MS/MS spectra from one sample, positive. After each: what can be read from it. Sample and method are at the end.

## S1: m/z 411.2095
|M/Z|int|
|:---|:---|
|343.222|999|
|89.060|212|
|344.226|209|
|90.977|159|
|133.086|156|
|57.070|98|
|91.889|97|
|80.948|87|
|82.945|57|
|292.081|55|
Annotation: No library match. No confident formula. Low-mass fragments fit 133.086 C6H13O3+, 89.060 C4H9O2+, 57.070 C4H9+. Commonly read as 133.086 (polyethylene glycol unit), 89.060 (polyethylene glycol unit), though other structures fit. Eluted at 330 s.

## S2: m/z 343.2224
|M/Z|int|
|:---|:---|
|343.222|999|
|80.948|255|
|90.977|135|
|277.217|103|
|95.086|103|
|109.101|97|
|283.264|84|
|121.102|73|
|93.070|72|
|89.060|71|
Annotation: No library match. No confident formula. Low-mass fragments fit 121.102 C9H13+, 109.101 C8H13+, 95.086 C7H11+, 93.070 C7H9+, 89.060 C4H9O2+. Commonly read as 89.060 (polyethylene glycol unit), though other structures fit. Eluted at 330 s.

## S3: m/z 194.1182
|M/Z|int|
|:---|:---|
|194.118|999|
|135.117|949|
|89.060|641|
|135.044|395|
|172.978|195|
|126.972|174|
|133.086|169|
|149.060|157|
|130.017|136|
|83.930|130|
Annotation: Ion formula probably C11H16NO2+. Eluted at 331 s.
Peak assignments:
- 135.044 C8H7O2+
- 135.117 C10H15+
- 149.060 C9H9O2+
- 194.118 C11H16NO2+ (precursor)
Possible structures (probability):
- (3-carboxyphenyl)methyl-trimethylazanium, C[N+](C)(C)Cc1cccc(C(=O)O)c1 as [M]+ 0.30
- (4-carboxyphenyl)methyl-trimethylazanium, C[N+](C)(C)Cc1ccc(C(=O)O)cc1 as [M]+ 0.17
- 1,3-Benzodioxolylbutanamine, CCC(N)Cc1ccc2c(c1)OCO2 as [M+H]+ 0.07
- not listed 0.46

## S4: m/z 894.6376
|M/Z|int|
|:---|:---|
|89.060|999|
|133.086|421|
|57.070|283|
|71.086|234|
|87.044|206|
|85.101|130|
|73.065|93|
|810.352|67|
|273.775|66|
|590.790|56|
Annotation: Likely formula C43H88O17 ([M+NH4]+, ion C43H92NO17+). This scan alone may not settle the call. Eluted at 332 s.
Peak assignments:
- 57.070 C4H9+
- 71.086 C5H11+
- 73.065 C4H9O+
- 85.101 C6H13+
- 87.044 C4H7O2+
- 89.060 C4H9O2+
- 133.086 C6H13O3+
Possible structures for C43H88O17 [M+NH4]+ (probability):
- CCCCCCCCCCCOCCOCCOCCOCCOCCOCCOCCOCCOCCOCCOCCOCCOCCOCCOCCOCCO 0.30
- not listed 0.70

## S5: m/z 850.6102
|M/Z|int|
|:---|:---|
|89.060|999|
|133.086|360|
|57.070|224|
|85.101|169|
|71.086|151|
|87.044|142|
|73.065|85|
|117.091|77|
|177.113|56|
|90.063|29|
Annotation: [M+NH4]+ of C41H84O16; a weak lead is CCCCCCCCCCCOCCOCCOCCOCCOCCOCCOCCOCCOCCOCCOCCOCCOCCOCCOCCO or something close to it. Class: Organooxygen compounds. Eluted at 332 s.
Peak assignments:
- 57.070 C4H9+
- 71.086 C5H11+
- 73.065 C4H9O+
- 85.101 C6H13+
- 87.044 C4H7O2+
- 89.060 C4H9O2+
- 117.091 C6H13O2+
- 133.086 C6H13O3+
- 177.113 C8H17O4+
Possible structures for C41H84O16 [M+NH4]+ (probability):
- CCCCCCCCCCCOCCOCCOCCOCCOCCOCCOCCOCCOCCOCCOCCOCCOCCOCCOCCO 0.40
- not listed 0.60

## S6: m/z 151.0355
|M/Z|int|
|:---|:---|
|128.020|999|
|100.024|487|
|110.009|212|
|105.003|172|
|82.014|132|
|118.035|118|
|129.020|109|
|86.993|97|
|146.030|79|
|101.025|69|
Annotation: Reads as magnesium adduct ion (MgC5H7N2O2+). Eluted at 333 s.

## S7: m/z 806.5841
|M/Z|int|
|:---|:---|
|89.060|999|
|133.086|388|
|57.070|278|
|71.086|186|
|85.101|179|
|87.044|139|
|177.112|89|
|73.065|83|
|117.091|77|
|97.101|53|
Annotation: [M+NH4]+ of C39H80O15; a weak lead is CCCCCCCCCCCOCCOCCOCCOCCOCCOCCOCCOCCOCCOCCOCCOCCOCCOCCO or something close to it. Eluted at 333 s.
Peak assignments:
- 57.070 C4H9+
- 71.086 C5H11+
- 73.065 C4H9O+
- 85.101 C6H13+
- 87.044 C4H7O2+
- 89.060 C4H9O2+
- 97.101 C7H13+
- 117.091 C6H13O2+
- 133.086 C6H13O3+
- 177.112 C8H17O4+
Possible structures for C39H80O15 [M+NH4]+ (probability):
- CCCCCCCCCCCOCCOCCOCCOCCOCCOCCOCCOCCOCCOCCOCCOCCOCCOCCO 0.38
- not listed 0.62

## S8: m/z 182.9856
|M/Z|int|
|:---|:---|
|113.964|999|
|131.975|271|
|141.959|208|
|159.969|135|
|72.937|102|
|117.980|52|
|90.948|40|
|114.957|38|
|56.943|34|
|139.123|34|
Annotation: Likely inorganic or metal-containing ion. Eluted at 334 s.

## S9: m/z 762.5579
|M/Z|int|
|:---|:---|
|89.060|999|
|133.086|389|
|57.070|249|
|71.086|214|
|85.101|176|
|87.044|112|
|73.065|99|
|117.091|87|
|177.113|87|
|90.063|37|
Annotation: Likely formula C37H76O14 ([M+NH4]+, ion C37H80NO14+). Eluted at 334 s.
Peak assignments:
- 57.070 C4H9+
- 71.086 C5H11+
- 73.065 C4H9O+
- 85.101 C6H13+
- 87.044 C4H7O2+
- 89.060 C4H9O2+
- 117.091 C6H13O2+
- 133.086 C6H13O3+
- 177.113 C8H17O4+
Possible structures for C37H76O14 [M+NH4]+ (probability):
- CCCCCCCCCCCOCCOCCOCCOCCOCCOCCOCCOCCOCCOCCOCCOCCOCCO 0.46
- not listed 0.54

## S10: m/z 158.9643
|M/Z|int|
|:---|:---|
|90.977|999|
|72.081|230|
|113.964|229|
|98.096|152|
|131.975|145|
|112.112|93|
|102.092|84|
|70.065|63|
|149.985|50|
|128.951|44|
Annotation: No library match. No confident formula. Eluted at 336 s.

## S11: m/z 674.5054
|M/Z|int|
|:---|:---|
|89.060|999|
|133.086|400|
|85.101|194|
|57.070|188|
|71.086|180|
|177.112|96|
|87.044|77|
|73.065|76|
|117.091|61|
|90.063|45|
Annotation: [M+NH4]+ of C33H68O12; a weak lead is CCCCCCCCCCCOCCOCCOCCOCCOCCOCCOCCOCCOCCOCCOCCO or something close to it. Eluted at 336 s.
Peak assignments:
- 57.070 C4H9+
- 71.086 C5H11+
- 73.065 C4H9O+
- 85.101 C6H13+
- 87.044 C4H7O2+
- 89.060 C4H9O2+
- 117.091 C6H13O2+
- 133.086 C6H13O3+
- 177.112 C8H17O4+
Possible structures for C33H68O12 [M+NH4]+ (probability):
- CCCCCCCCCCCOCCOCCOCCOCCOCCOCCOCCOCCOCCOCCOCCO 0.66
- not listed 0.34

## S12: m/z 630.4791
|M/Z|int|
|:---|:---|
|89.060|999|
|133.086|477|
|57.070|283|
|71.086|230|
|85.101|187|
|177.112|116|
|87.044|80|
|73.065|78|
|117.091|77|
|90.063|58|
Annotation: [M+NH4]+ of C31H64O11; a weak lead is CCCCCCCCCCCOCCOCCOCCOCCOCCOCCOCCOCCOCCOCCO or something close to it. Eluted at 338 s.
Peak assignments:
- 57.070 C4H9+
- 71.086 C5H11+
- 73.065 C4H9O+
- 85.101 C6H13+
- 87.044 C4H7O2+
- 89.060 C4H9O2+
- 117.091 C6H13O2+
- 133.086 C6H13O3+
- 177.112 C8H17O4+
Possible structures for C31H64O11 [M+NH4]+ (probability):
- CCCCCCCCCCCOCCOCCOCCOCCOCCOCCOCCOCCOCCOCCO 0.60
- not listed 0.40

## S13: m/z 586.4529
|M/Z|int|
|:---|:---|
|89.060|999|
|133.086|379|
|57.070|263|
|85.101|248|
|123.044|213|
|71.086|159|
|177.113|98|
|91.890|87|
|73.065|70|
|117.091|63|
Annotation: [M+NH4]+ of C29H60O10; a weak lead is CCCCCCCCCCCOCCOCCOCCOCCOCCOCCOCCOCCOCCO or something close to it. Eluted at 338 s.
Peak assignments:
- 57.070 C4H9+
- 71.086 C5H11+
- 73.065 C4H9O+
- 85.101 C6H13+
- 89.060 C4H9O2+
- 117.091 C6H13O2+
- 123.044 C7H7O2+
- 133.086 C6H13O3+
- 177.113 C8H17O4+
Possible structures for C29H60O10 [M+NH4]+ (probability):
- CCCCCCCCCCCOCCOCCOCCOCCOCCOCCOCCOCCOCCO 0.51
- not listed 0.49

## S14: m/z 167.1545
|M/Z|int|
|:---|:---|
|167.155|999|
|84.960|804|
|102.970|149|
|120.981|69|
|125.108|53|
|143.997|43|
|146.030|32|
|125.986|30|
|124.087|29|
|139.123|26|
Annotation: Ion formula probably C10H19N2+. The call may need more than this one scan. Eluted at 339 s.

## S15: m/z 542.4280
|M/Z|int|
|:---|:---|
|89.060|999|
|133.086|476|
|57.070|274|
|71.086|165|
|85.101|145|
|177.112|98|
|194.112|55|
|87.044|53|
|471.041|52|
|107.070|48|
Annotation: [M+NH4]+ of C27H56O9; a weak lead is CCCCCCCCCCCOCCOCCOCCOCCOCCOCCOCCOCCO or something close to it. Eluted at 340 s.
Peak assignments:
- 57.070 C4H9+
- 71.086 C5H11+
- 85.101 C6H13+
- 87.044 C4H7O2+
- 89.060 C4H9O2+
- 107.070 C4H11O3+
- 133.086 C6H13O3+
- 177.112 C8H17O4+
Possible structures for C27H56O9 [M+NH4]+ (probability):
- CCCCCCCCCCCOCCOCCOCCOCCOCCOCCOCCOCCO 0.59
- not listed 0.41

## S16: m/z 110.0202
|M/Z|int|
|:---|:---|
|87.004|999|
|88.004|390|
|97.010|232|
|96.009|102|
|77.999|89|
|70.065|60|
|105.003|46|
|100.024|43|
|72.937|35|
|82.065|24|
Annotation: Reads as magnesium adduct ion (MgC2H4N3O+). Eluted at 340 s.

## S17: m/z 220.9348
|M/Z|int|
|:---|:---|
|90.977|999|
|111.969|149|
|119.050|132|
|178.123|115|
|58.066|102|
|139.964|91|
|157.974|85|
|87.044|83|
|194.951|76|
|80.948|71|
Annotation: Likely inorganic or metal-containing ion. Eluted at 341 s.

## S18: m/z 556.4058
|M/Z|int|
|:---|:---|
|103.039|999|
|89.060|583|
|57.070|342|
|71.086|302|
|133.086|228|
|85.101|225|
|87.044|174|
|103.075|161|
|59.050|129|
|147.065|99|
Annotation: [M+NH4]+ of C27H54O10; probably CCCCCCCCCCCOCCOCCOCCOCCOCCOCCOCCOCC(=O)O or a near isomer. Eluted at 341 s.
Peak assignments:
- 57.070 C4H9+
- 59.050 C3H7O+
- 71.086 C5H11+
- 85.101 C6H13+
- 87.044 C4H7O2+
- 89.060 C4H9O2+
- 103.039 C4H7O3+
- 103.075 C5H11O2+
- 133.086 C6H13O3+
- 147.065 C6H11O4+
Possible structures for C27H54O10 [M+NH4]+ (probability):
- CCCCCCCCCCCOCCOCCOCCOCCOCCOCCOCCOCC(=O)O 0.74
- not listed 0.26

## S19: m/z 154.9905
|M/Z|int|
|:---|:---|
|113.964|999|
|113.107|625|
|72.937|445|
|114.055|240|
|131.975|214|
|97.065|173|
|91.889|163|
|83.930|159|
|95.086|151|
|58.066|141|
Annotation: Reads as iron adduct ion (FeC4H7N2O+). This scan alone may not settle the call. Eluted at 342 s.

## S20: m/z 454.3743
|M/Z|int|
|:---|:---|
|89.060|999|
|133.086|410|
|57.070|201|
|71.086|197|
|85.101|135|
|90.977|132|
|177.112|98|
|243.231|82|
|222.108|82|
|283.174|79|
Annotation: Likely formula C23H48O7 ([M+NH4]+, ion C23H52NO7+). This scan alone may not settle the call. Eluted at 343 s.
Peak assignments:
- 57.070 C4H9+
- 71.086 C5H11+
- 85.101 C6H13+
- 89.060 C4H9O2+
- 133.086 C6H13O3+
- 177.112 C8H17O4+
Possible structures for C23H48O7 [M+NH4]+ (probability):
- CCCCCCCCCCCOCCOCCOCCOCCOCCOCCO 0.13
- not listed 0.87

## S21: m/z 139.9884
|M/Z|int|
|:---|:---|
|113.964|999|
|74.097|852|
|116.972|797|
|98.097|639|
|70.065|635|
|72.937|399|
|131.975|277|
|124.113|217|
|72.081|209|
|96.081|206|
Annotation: Likely inorganic or metal-containing ion. This scan alone may not settle the call. Eluted at 344 s.

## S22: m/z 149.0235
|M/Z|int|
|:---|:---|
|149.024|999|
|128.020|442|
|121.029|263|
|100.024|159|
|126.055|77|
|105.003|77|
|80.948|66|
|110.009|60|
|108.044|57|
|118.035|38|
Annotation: Composition C8H5O3+; not identified further. This scan alone may not settle the call. Eluted at 344 s.

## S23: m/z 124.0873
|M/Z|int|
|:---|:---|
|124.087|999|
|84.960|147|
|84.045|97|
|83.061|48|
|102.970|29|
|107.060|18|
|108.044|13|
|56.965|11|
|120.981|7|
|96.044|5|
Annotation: Ion formula probably C6H10N3+. The call may need more than this one scan. Eluted at 345 s.

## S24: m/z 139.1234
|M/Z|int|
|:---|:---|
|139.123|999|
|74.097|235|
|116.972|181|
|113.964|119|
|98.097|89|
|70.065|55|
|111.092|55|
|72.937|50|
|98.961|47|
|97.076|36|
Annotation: Ion formula probably C8H15N2+. The call may need more than this one scan. Eluted at 345 s.
Peak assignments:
- 70.065 C4H8N+
- 74.097 C4H12N+
- 97.076 C5H9N2+
- 98.097 C6H12N+
- 111.092 C6H11N2+
- 139.123 C8H15N2+ (precursor)

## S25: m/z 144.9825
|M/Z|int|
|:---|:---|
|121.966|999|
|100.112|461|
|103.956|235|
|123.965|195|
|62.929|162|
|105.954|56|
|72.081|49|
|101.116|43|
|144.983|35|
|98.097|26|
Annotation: Likely inorganic or metal-containing ion. Eluted at 346 s.

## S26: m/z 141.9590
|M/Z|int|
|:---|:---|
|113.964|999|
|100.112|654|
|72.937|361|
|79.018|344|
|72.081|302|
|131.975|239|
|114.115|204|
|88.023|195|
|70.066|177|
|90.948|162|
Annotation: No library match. No confident formula. Losses from the precursor: CO to 113.964. Eluted at 346 s.

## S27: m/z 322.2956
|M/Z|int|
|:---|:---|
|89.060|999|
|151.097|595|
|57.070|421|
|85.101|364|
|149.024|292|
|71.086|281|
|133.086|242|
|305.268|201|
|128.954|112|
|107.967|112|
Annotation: [M+NH4]+ of C17H36O4; a weak lead is 2-[2-(2-undecoxyethoxy)ethoxy]ethanol, CCCCCCCCCCCOCCOCCOCCO or something close to it. Class: Organooxygen compounds. Eluted at 346 s.
Peak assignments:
- 57.070 C4H9+
- 71.086 C5H11+
- 85.101 C6H13+
- 151.097 C6H15O4+
- 305.268 C17H37O4+
Possible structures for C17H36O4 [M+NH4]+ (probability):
- 2-[2-(2-undecoxyethoxy)ethoxy]ethanol, CCCCCCCCCCCOCCOCCOCCO 0.70
- not listed 0.30

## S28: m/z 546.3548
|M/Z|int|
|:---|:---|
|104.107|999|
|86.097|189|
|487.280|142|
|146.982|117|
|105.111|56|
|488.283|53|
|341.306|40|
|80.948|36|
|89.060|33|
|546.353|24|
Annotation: Likely formula C26H54NO7P ([M+Na]+, ion C26H54NNaO7P+). Eluted at 348 s.
Peak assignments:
- 86.097 C5H12N+
- 104.107 C5H14NO+
- 146.982 C2H5NaO4P+
- 487.280 C23H45NaO7P+
- 546.353 C26H54NNaO7P+ (precursor)

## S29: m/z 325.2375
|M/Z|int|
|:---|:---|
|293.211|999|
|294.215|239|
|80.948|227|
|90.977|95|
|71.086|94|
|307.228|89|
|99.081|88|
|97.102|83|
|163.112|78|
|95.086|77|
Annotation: A weak lead: FA 18:3;O2 methyl ester, C19H32O4, [M+H]+. Eluted at 349 s.
Peak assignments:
- 71.086 C5H11+
- 95.086 C7H11+
- 97.102 C7H13+
- 99.081 C6H11O+
- 163.112 C11H15O+
- 293.211 C18H29O3+
- 307.228 C19H31O3+

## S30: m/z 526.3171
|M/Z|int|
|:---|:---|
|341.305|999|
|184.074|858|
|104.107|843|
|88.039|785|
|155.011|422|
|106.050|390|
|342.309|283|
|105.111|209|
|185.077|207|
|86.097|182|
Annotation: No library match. No confident formula. Low-mass fragments fit 106.050 C3H8NO3+, 104.107 C5H14NO+, 88.039 C3H6NO2+, 86.097 C5H12N+. Commonly read as 104.107 (choline), though other structures fit. Eluted at 350 s.

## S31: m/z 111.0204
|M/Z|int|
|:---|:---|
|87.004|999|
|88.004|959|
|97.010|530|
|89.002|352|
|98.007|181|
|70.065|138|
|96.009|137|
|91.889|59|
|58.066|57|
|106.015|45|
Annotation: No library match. No confident formula. Eluted at 351 s.

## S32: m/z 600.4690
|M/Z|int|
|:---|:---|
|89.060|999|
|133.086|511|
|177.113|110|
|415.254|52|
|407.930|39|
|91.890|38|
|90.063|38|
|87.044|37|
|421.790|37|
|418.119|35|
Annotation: [M+NH4]+ of C30H62O10; probably Polidocanol, CCCCCCCCCCCCOCCOCCOCCOCCOCCOCCOCCOCCOCCO or a near isomer. Eluted at 352 s.
Peak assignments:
- 89.060 C4H9O2+
- 133.086 C6H13O3+
- 177.113 C8H17O4+
- 415.254 C18H39O10+
Possible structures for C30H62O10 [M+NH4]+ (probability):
- Polidocanol, CCCCCCCCCCCCOCCOCCOCCOCCOCCOCCOCCOCCOCCO 0.85
- not listed 0.15

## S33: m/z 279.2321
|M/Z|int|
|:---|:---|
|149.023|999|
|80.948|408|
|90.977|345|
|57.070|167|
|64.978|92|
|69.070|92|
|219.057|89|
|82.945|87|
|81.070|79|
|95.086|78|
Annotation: Ion formula probably C18H31O2+. Some main peaks are unassigned, so the spectrum may be mixed. Eluted at 353 s.

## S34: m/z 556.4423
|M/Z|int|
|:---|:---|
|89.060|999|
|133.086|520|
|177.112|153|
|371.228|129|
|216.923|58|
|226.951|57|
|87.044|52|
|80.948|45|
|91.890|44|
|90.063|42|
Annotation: [M+NH4]+ of C28H58O9; probably Octaethylene glycol monododecyl ether, CCCCCCCCCCCCOCCOCCOCCOCCOCCOCCOCCOCCO or a near isomer. Eluted at 353 s.
Peak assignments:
- 87.044 C4H7O2+
- 89.060 C4H9O2+
- 133.086 C6H13O3+
- 177.112 C8H17O4+
- 371.228 C16H35O9+
Possible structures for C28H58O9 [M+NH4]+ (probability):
- Octaethylene glycol monododecyl ether, CCCCCCCCCCCCOCCOCCOCCOCCOCCOCCOCCOCCO 0.73
- not listed 0.27

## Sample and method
Organism: Mus musculus
Instrument: Q Exactive
Study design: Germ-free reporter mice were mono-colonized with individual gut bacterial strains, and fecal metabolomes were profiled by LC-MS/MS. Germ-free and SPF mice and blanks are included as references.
Treatment: mono-colonized with Clostridium sporogenes
Material: feces
Study: Mono-Colonized GF Reporter Mice
Accession: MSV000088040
